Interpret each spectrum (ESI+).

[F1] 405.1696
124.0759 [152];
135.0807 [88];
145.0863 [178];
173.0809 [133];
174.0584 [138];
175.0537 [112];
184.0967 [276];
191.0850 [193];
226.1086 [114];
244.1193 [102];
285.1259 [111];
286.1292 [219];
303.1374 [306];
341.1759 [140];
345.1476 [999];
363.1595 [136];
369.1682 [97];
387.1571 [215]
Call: Mass differences fit C2H2O to 363.1595, C2H4O2 to 345.1476. Fragments with one fitting formula: 173.0809 C8H13O4+, 145.0863 C7H13O3+, 135.0807 C9H11O+, 124.0759 C7H10NO+. Candidate ion formulas, none certain: C17H29N2O7S+ (score 0.26, explains 74%). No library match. RT 6.0 min.

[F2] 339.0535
93.0103 [999] "C3H6ClO+";
101.0600 [74] "C5H9O2+";
107.0857 [91] "C8H11+";
109.0649 [73] "C7H9O+";
123.0806 [73] "C8H11O+";
135.0808 [68] "C9H11O+";
137.0365 [566] "C5H10ClO2+";
145.1012 [78] "C11H13+";
149.0965 [72] "C10H13O+";
173.0961 [69];
175.1120 [82];
193.0628 [73] "C8H14ClO3+";
215.1077 [72];
257.1543 [79];
275.1644 [126];
303.1591 [156];
321.1705 [133];
322.1715 [70]
Call: Ion formula probably C11H22Cl3O5+. RT 6.4 min.
Structure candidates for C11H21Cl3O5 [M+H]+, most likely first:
  0.12 OC(CCl)COCCOCC(CCl)OCC(O)CCl
  0.88 none of these

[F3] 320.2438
81.0702 [182] "C6H9+";
89.0599 [853] "C4H9O2+";
91.0544 [146] "C7H7+";
95.0857 [202] "C7H11+";
97.0650 [87] "C6H9O+";
107.0703 [103] "C4H11O3+";
107.0856 [106] "C8H11+";
109.1013 [146] "C8H13+";
123.0806 [999] "C8H11O+";
133.0861 [355] "C6H13O3+";
141.0911 [519] "C8H13O2+";
177.1125 [76] "C8H17O4+";
195.1229 [877] "C8H19O5+";
257.1533 [106];
274.2177 [91];
285.1480 [174];
302.1824 [126];
303.1566 [138]
Call: Ion formula probably C16H34NO5+. The call may need more than this one scan. RT 8.3 min.

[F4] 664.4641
87.0446 [285] "C4H7O2+";
89.0599 [999] "C4H9O2+";
93.0703 [216] "C7H9+";
95.0856 [147] "C7H11+";
121.0648 [262] "C8H9O+";
133.0859 [717] "C6H13O3+";
133.1014 [136] "C10H13+";
135.0806 [157] "C9H11O+";
147.0810 [206] "C10H11O+";
149.0965 [177] "C10H13O+";
165.0909 [130] "C10H13O2+";
177.1123 [154] "C8H17O4+";
233.1908 [312] "C16H25O+";
277.2169 [498] "C18H29O2+";
348.3645 [217];
370.3475 [270];
382.3469 [222];
647.4420 [130]
Call: Ion C34H66NO11+, likely [M+NH4]+ of C34H62O11; structure open. RT 10.4 min.
Structure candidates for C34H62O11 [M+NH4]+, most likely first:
  0.28 Oxtoxynol-10, CC(C)(C)CC(C)(C)c1ccc(OCCOCCOCCOCCOCCOCCOCCOCCOCCOCCO)cc1
  0.10 CCCCCCCCc1ccc(OCCOCCOCCOCCOCCOCCOCCOCCOCCOCCO)cc1
  0.62 none of these

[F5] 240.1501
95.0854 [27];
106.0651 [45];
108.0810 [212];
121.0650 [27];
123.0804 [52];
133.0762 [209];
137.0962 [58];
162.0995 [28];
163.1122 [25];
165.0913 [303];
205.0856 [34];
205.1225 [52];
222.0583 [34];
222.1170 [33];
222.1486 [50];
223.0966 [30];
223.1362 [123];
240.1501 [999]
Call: The ion is C15H18N3+. RT 5.3 min.

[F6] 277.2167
79.0545 [221] "C6H7+";
81.0701 [267] "C6H9+";
93.0700 [464] "C7H9+";
95.0856 [284] "C7H11+";
105.0700 [272] "C8H9+";
107.0856 [367] "C8H11+";
119.0857 [227] "C9H11+";
121.1013 [322] "C9H13+";
131.0856 [212] "C10H11+";
135.1168 [273] "C10H15+";
149.0963 [216] "C10H13O+";
165.0913 [232] "C10H13O2+";
189.0911 [263];
231.1383 [699];
241.1225 [303];
259.1331 [532];
259.2060 [230] "C18H27O+ (loss of H2O)";
277.2164 [999] "C18H29O2+ (precursor)"
Call: The ion is C18H29O2+. RT 9.1 min.

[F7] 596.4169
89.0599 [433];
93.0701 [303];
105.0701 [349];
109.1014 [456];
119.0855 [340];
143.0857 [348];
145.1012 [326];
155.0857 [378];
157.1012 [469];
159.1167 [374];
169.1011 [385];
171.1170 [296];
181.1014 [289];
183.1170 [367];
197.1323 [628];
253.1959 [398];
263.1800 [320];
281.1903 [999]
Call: Candidate ion formulas, none certain: C33H58NO8+ (score 0.83, explains 100%). Assuming C33H58NO8+: fragments: 281.1903 C20H25O+, 263.1800 C20H23+, 253.1959 C19H25+, 197.1323 C15H17+, 183.1170 C14H15+, 181.1014 C14H13+, 171.1170 C13H15+, 169.1011 C13H13+, 159.1167 C12H15+, 157.1012 C12H13+, 155.0857 C12H11+, 145.1012 C11H13+, 143.0857 C11H11+, 119.0855 C9H11+, 109.1014 C8H13+, 105.0701 C8H9+, 93.0701 C7H9+. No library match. RT 11.1 min.

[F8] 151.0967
77.9990 [40];
81.0701 [70];
87.0042 [131];
89.0598 [999] "C4H9O2+ (loss of C2H6O2)";
91.0543 [69];
93.0700 [519];
95.0492 [35];
95.0856 [98];
105.0699 [100];
107.0856 [94];
109.0648 [33];
109.1013 [80];
113.9638 [46];
133.1012 [154];
151.0970 [30] "C6H15O4+ (precursor)"
Call: [M+H]+ of C6H14O4; best candidate, uncertain: Triethylene glycol, OCCOCCOCCO. RT 9.7 min.
Structure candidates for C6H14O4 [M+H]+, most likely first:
  0.68 Triethylene glycol, OCCOCCOCCO
  0.32 none of these

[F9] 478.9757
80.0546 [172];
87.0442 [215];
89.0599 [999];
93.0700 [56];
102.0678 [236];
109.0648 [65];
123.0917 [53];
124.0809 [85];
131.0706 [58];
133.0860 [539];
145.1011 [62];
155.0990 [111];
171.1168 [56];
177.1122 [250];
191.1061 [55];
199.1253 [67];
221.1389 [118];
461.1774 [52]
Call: Fragments with one fitting formula: 171.1168 C13H15+, 145.1011 C11H13+, 133.0860 C6H13O3+, 131.0706 C6H11O3+, 123.0917 C7H11N2+, 109.0648 C7H9O+, 93.0700 C7H9+, 89.0599 C4H9O2+, 87.0442 C4H7O2+. Commonly read as 133.0860 (polyethylene glycol unit), 89.0599 (polyethylene glycol unit), though other structures fit. No formula scored well. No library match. RT 6.1 min.

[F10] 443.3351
81.0701 [219] "C6H9+";
89.0600 [153];
93.0702 [168] "C7H9+";
95.0857 [118] "C7H11+";
107.0860 [116] "C8H11+";
109.1014 [204] "C8H13+";
111.0806 [139] "C7H11O+";
119.0855 [124] "C9H11+";
133.1014 [318] "C10H13+";
134.1046 [212];
147.1169 [108] "C11H15+";
151.1119 [154] "C10H15O+";
171.1171 [122] "C13H15+";
257.2113 [164] "C15H29O3+";
258.2143 [278];
281.1897 [113];
295.2273 [191];
443.3355 [999] "C23H48NaO6+ (precursor)"
Call: Ion C23H48NaO6+, likely [M+Na]+ of C23H48O6; structure open. Likely class: Organooxygen compounds. This ion alone may not settle the call. RT 11.2 min.

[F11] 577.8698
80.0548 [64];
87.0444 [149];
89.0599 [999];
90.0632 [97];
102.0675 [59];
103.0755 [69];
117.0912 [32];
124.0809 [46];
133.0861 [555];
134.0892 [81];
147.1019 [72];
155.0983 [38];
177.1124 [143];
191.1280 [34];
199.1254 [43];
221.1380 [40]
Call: Fragments with one fitting formula: 147.1019 C7H15O3+, 133.0861 C6H13O3+, 103.0755 C5H11O2+, 89.0599 C4H9O2+, 87.0444 C4H7O2+. Commonly read as 133.0861 (polyethylene glycol unit), 89.0599 (polyethylene glycol unit), though other structures fit. No formula scored well. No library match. RT 5.8 min.

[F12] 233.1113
83.0858 [34] "C6H11+";
151.0326 [661] "C7H7N2S+ (loss of C6H10)";
215.1064 [28];
233.1111 [999] "C13H17N2S+ (precursor)"
Call: Tentatively N-Cyclohexyl-1,3-benzothiazol-2-amine, c1ccc2sc(NC3CCCCC3)nc2c1 or a related isomer (C13H16N2S, [M+H]+). RT 7.2 min.
Structure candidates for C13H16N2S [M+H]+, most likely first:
  0.34 N-Cyclohexyl-1,3-benzothiazol-2-amine, c1ccc2sc(NC3CCCCC3)nc2c1
  0.03 3-cyclohexyl-1H-benzimidazole-2-thione, S=c1[nH]c2ccccc2n1C1CCCCC1
  0.63 none of these

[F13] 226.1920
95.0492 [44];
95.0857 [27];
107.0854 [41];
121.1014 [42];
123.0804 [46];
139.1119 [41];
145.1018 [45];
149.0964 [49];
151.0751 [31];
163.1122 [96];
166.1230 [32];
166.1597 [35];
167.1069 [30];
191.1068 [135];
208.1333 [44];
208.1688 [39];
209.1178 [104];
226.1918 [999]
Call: Fragments with one fitting formula: 166.1597 C11H20N+, 166.1230 C10H16NO+, 139.1119 C9H15O+, 123.0804 C8H11O+, 121.1014 C9H13+, 107.0854 C8H11+, 95.0857 C7H11+, 95.0492 C6H7O+. No formula scored well. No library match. RT 5.8 min.

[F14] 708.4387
81.0702 [86] "C6H9+";
87.0443 [142] "C4H7O2+";
89.0599 [681] "C4H9O2+";
99.0442 [999] "C5H7O2+";
99.0804 [163] "C6H11O+";
103.0392 [130] "C4H7O3+";
113.0960 [41] "C7H13O+";
117.0548 [308] "C5H9O3+";
131.0704 [36];
133.0861 [529] "C6H13O3+";
143.1068 [76] "C8H15O2+";
161.0808 [148] "C7H13O4+";
175.0968 [32];
177.1124 [72] "C8H17O4+";
187.1331 [57] "C10H19O3+";
205.1067 [63] "C9H17O5+";
231.1598 [47] "C12H23O4+";
691.4073 [46]
Call: Ion C31H66NO16+, likely [M+NH4]+ of C31H62O16; structure open. RT 5.9 min.

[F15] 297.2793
81.0701 [715] "C6H9+";
83.0858 [654] "C6H11+";
85.1013 [269] "C6H13+";
93.0700 [468] "C7H9+";
95.0857 [759] "C7H11+";
97.0648 [339] "C6H9O+";
97.1013 [802] "C7H13+";
107.0856 [357] "C8H11+";
109.1013 [461] "C8H13+";
111.0807 [325] "C7H11O+";
111.1167 [408] "C8H15+";
121.1013 [644] "C9H13+";
123.1167 [271] "C9H15+";
135.1169 [715] "C10H15+";
149.1327 [555] "C11H17+";
163.1485 [377] "C12H19+";
247.2423 [999] "C18H31+ (loss of CH6O2)";
265.2528 [540] "C18H33O+ (loss of CH4O)"
Call: Ion C19H37O2+, likely [M+H]+ of C19H36O2; structure open. Likely class: Fatty Acyls. RT 11.6 min.

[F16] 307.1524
107.0857 [308] "C8H11+";
109.0650 [107] "C7H9O+";
119.0857 [109] "C9H11+";
121.0649 [337] "C8H9O+";
121.1013 [116] "C9H13+";
123.0805 [135] "C8H11O+";
151.0756 [484] "C9H11O2+";
189.1274 [142] "C13H17O+";
207.1381 [290] "C13H19O2+";
219.1383 [120] "C14H19O2+ (loss of CH5NaO3)";
243.1382 [176];
261.1490 [116];
266.1368 [192];
271.1333 [140];
271.1693 [131];
289.1437 [140];
289.1801 [207];
307.1525 [999] "C15H24NaO5+ (precursor)"
Call: Ion formula probably C15H24NaO5+. This ion alone may not settle the call. RT 7.5 min.

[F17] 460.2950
81.0701 [192] "C6H9+";
85.0650 [195] "C5H9O+";
89.0598 [822] "C4H9O2+";
111.1169 [425] "C8H15+";
113.0598 [566] "C6H9O2+";
115.0755 [593] "C6H11O2+";
127.1119 [269] "C8H15O+";
133.0861 [339] "C6H13O3+";
135.1168 [515] "C10H15+";
153.1275 [873] "C10H17O+";
163.1332 [208] "C8H19O3+";
171.1381 [674] "C10H19O2+";
195.1227 [317] "C8H19O5+";
237.1849 [200] "C15H25O2+";
283.1905 [635];
299.2224 [230] "C17H31O4+";
315.2169 [224] "C17H31O5+";
363.3107 [999] "C20H43O5+ (loss of H3NO3S)"
Call: Tentatively CCCCCCCCCCCCOCCOCCOCCOCCOS(=O)(=O)O or a related isomer (C20H42O8S, [M+NH4]+). A better scan would help confirm this. RT 11.5 min.
Structure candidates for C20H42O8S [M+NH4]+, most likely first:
  0.66 CCCCCCCCCCCCOCCOCCOCCOCCOS(=O)(=O)O
  0.34 none of these

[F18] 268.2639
81.0701 [88] "C6H9+";
83.0858 [54] "C6H11+";
85.1013 [59] "C6H13+";
93.0698 [45] "C7H9+";
95.0858 [123] "C7H11+";
97.1014 [40] "C7H13+";
107.0860 [43] "C8H11+";
109.1013 [77] "C8H13+";
110.1045 [41];
113.0962 [53] "C7H13O+";
119.0857 [40] "C9H11+";
121.1013 [72] "C9H13+";
123.1167 [48] "C9H15+";
135.1165 [42] "C10H15+";
218.1989 [102];
250.1861 [40];
251.2013 [43];
268.2640 [999] "C17H34NO+ (precursor)"
Call: Ion formula probably C17H34NO+. RT 9.6 min.

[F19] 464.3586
83.0858 [138] "C6H11+";
89.0598 [523];
93.0700 [146] "C7H9+";
95.0856 [214] "C7H11+";
107.0856 [302] "C8H11+";
109.1013 [168] "C8H13+";
119.0857 [77] "C9H11+";
121.1012 [258] "C9H13+";
133.0860 [367];
135.1169 [999] "C10H15+";
149.1326 [117] "C11H17+";
151.0967 [225] "C6H15O4+";
153.1275 [83] "C10H17O+";
177.1122 [58];
191.1795 [343] "C14H23+";
195.1228 [375] "C8H19O5+";
209.1901 [60] "C14H25O+";
239.1491 [421] "C10H23O6+"
Call: Ion C24H50NO7+, likely [M+NH4]+ of C24H46O7; structure open. RT 9.7 min.

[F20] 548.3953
81.0700 [333] "C6H9+";
85.0650 [473] "C5H9O+";
89.0599 [999];
93.0699 [345] "C7H9+";
95.0856 [258] "C7H11+";
105.0699 [331] "C8H9+";
107.0492 [480] "C7H7O+";
107.0855 [382] "C8H11+";
109.1012 [353] "C8H13+";
111.1169 [492] "C8H15+";
131.0855 [280] "C10H11+";
133.0860 [482];
149.0601 [376] "C9H9O2+";
153.0912 [327] "C9H13O2+";
197.1334 [264] "C15H17+";
263.1796 [311] "C20H23+";
281.1900 [338] "C20H25O+";
451.3631 [599]
Call: Ion formula probably C32H54NO6+. RT 11.6 min.

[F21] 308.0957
105.0700 [36];
107.0857 [53] "C8H11+";
109.0285 [80] "C6H5O2+";
111.0441 [43] "C6H7O2+";
121.0397 [85];
156.9957 [461] "C6H5O3S+";
161.0708 [36];
171.1383 [41];
197.0269 [120] "C9H9O3S+";
233.1544 [31];
273.1490 [49];
291.0688 [999] "C15H15O4S+ (loss of NH3)";
291.1593 [54];
308.0972 [36] "C15H18NO4S+ (precursor)"
Call: Ion C15H18NO4S+, likely [M+NH4]+ of C15H14O4S; structure open. RT 8.7 min.
Structure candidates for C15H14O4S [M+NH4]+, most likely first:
  0.10 4-((4-(Allyloxy)phenyl)sulfonyl)phenol, C=CCOc1ccc(S(=O)(=O)c2ccc(O)cc2)cc1
  0.05 4-(4-hydroxyphenyl)sulfonyl-2-prop-2-enylphenol, C=CCc1cc(S(=O)(=O)c2ccc(O)cc2)ccc1O
  0.85 none of these

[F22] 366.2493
95.0858 [41] "C7H11+";
97.0650 [45] "C6H9O+";
101.0599 [999] "C5H9O2+";
115.0755 [118] "C6H11O2+";
155.1069 [35];
159.0655 [52] "C7H11O4+";
173.0813 [47] "C8H13O4+";
199.1329 [31];
257.1545 [33];
285.1493 [58];
285.1857 [54];
303.1598 [75];
313.1435 [35];
313.1804 [59];
331.1543 [116];
331.1916 [90];
349.1653 [110];
349.2027 [48]
Call: Ion formula probably C17H36NO7+. The call may need more than this one scan. RT 7.5 min.

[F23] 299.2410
77.0058 [54] "C2H5OS+";
81.0701 [103] "C6H9+";
83.0857 [113] "C6H11+";
91.0212 [23] "C3H7OS+";
95.0856 [130] "C7H11+";
97.1013 [111] "C7H13+";
105.0371 [21] "C4H9OS+";
107.0858 [22] "C8H11+";
109.1012 [141] "C8H13+";
111.1168 [62] "C8H15+";
123.1169 [83] "C9H15+";
125.1326 [29] "C9H17+";
137.1324 [45] "C10H17+";
157.1018 [20];
161.0993 [27] "C8H17OS+";
175.1152 [21] "C9H19OS+";
249.2575 [27] "C18H33+ (loss of H2OS)";
299.2399 [999] "C18H35OS+ (precursor)"
Call: Ion C18H35OS+, likely [M+H]+ of C18H34OS; structure open. RT 11.0 min.

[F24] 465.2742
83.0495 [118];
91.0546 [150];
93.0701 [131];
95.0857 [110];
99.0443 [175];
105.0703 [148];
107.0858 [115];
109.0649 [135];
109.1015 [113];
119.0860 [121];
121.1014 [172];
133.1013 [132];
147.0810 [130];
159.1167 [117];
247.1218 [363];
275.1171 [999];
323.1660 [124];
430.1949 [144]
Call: Fragments with one fitting formula: 159.1167 C12H15+, 133.1013 C10H13+, 121.1014 C9H13+, 119.0860 C9H11+, 109.1015 C8H13+, 109.0649 C7H9O+, 107.0858 C8H11+, 105.0703 C8H9+, 99.0443 C5H7O2+, 95.0857 C7H11+, 93.0701 C7H9+, 91.0546 C7H7+, 83.0495 C5H7O+. Commonly read as 91.0546 (benzyl or tropylium), though other structures fit. No formula scored well. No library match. RT 6.9 min.

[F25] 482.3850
81.0700 [218] "C6H9+";
85.0650 [179] "C5H9O+";
95.0856 [174] "C7H11+";
105.0700 [186] "C8H9+";
107.0854 [160] "C8H11+";
109.1014 [177] "C8H13+";
119.0858 [171] "C9H11+";
131.0856 [159] "C10H11+";
145.1012 [216] "C11H13+";
159.1169 [285] "C12H15+";
161.1324 [241] "C12H17+";
173.1326 [164] "C13H17+";
185.1323 [183] "C14H17+";
211.1483 [208] "C16H19+";
257.2265 [199] "C19H29+";
267.2106 [438];
285.2214 [999];
303.2322 [506]
Call: Ion formula probably C28H52NO5+. This ion alone may not settle the call. RT 11.5 min.

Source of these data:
Source given for the study: environmental samples
Mass spectrometer: Q Exactive
Preparation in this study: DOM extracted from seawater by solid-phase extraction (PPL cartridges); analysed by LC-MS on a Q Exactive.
This injection: extract: solid-phase extraction (PPL); material: coral reef seawater dissolved organic matter; method: Q Exactive LC-MS; setting: coral reef
Data set: DOM - Curacao Coral Reef
Keywords: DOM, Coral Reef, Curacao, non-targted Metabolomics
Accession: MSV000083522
